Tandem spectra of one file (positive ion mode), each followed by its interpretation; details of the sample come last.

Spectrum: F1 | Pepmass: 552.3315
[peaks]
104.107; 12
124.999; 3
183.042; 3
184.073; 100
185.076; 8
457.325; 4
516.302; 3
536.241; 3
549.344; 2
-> Tentatively the lipid LPC 18:2;O2 (C26H50NO9P, [M+H]+). This scan alone may not settle the call. Retention 4.5 min.
Fragment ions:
  m/z 104.107 C5H14NO+

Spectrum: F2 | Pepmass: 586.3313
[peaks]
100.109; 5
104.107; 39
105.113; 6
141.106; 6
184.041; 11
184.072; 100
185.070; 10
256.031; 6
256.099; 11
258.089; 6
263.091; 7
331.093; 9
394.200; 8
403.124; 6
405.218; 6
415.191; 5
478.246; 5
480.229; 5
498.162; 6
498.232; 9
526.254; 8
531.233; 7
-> Best ion formula, uncertain: C26H53NO11P+. This ion alone may not settle the call. Retention 4.0 min.
Fragment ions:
  m/z 104.107 C5H14NO+
  m/z 184.072 C5H15NO4P+
  m/z 263.091 C14H15O5+
  m/z 394.200 C17H33NO7P+

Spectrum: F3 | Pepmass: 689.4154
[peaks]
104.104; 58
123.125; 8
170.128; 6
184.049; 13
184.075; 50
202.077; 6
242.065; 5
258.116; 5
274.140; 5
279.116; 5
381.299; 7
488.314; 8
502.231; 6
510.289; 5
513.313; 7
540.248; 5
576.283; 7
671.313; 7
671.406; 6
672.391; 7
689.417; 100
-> Losses from the precursor: NH3 to 672.391, H2O to 671.406. No confident formula. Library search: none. Retention 4.5 min.

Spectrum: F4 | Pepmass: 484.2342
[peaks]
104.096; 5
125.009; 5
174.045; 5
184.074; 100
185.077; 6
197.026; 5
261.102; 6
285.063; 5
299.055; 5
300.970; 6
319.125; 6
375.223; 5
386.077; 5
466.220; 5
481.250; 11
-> Tentatively the lipid PC 12:1;O2 (C20H38NO10P, [M+H]+). This scan alone may not settle the call. Retention 3.0 min.
Fragment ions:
  m/z 125.009 C2H5O6+
  m/z 466.220 C20H37NO9P+ (loss of H2O)

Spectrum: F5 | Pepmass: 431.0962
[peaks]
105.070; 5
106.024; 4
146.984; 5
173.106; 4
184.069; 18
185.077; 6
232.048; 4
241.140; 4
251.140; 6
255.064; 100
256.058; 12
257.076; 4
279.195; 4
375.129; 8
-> The ion is C21H19O10+. This scan alone may not settle the call. Retention 3.0 min.
Fragment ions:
  m/z 105.070 C8H9+
  m/z 255.064 C15H11O4+

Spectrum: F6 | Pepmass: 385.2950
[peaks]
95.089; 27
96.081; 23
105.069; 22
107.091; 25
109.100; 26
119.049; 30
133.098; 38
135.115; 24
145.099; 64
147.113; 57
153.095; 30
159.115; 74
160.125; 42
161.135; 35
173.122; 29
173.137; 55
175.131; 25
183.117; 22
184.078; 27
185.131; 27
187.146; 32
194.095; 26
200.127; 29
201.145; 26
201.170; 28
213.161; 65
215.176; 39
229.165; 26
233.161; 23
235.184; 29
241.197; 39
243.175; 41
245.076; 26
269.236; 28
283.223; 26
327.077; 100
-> Fragments with one fitting formula: 96.081 C6H10N+. No confident formula. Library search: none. Retention 6.6 min.

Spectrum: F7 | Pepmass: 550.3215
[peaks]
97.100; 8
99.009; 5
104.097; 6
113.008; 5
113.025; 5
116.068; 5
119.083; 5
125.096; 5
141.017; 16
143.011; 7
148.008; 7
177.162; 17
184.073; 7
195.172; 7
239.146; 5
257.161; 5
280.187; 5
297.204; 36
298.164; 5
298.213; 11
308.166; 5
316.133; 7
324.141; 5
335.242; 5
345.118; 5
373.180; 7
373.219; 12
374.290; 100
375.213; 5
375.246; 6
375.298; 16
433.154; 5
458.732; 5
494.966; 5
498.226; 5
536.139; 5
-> Losses from the precursor: C6H8O6 to 374.290. Fragments with one fitting formula: 116.068 C5H10NO2+, 99.009 C4H3O3+, 97.100 C7H13+. No confident formula. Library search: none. Retention 3.7 min.

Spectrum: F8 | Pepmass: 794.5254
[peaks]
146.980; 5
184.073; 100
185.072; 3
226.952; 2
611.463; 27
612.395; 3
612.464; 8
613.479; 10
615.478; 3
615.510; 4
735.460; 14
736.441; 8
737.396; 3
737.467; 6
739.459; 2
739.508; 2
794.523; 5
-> Best ion formula, uncertain: C42H78NNaO9P+. This ion alone may not settle the call. Retention 8.4 min.
Fragment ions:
  m/z 146.980 C2H5NaO4P+
  m/z 735.460 C39H69NaO9P+ (loss of C3H9N)
  m/z 736.441 C38H68NNaO9P+ (loss of C4H10)
  m/z 737.467 C39H71NaO9P+ (loss of C3H7N)
  m/z 794.523 precursor

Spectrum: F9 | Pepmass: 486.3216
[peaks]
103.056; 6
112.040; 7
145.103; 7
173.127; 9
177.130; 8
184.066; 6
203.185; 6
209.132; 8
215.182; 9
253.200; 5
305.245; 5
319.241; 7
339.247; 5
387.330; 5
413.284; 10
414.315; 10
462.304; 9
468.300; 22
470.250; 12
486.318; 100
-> Best ion formula, uncertain: C27H45NNaO5+. This scan alone may not settle the call. Retention 5.2 min.

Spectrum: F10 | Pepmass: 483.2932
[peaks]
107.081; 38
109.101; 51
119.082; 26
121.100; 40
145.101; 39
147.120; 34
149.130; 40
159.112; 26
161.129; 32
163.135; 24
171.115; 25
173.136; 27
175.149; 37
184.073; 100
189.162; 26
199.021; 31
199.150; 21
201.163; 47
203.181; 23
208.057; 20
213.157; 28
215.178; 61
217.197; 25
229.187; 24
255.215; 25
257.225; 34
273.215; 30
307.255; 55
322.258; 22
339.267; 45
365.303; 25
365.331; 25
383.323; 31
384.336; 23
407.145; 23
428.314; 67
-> Fragments with one fitting formula: 145.101 C11H13+, 109.101 C8H13+. No confident formula. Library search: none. Retention 5.4 min.

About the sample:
Source given for the study: animalia
Mass spectrometer: maXis
Preparation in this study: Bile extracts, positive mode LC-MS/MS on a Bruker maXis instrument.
Sample metadata: material: bile; method: positive mode LC-MS/MS, maXis
Data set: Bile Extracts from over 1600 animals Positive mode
Tags: Bile Acids, Animals, Bile Salts
Repository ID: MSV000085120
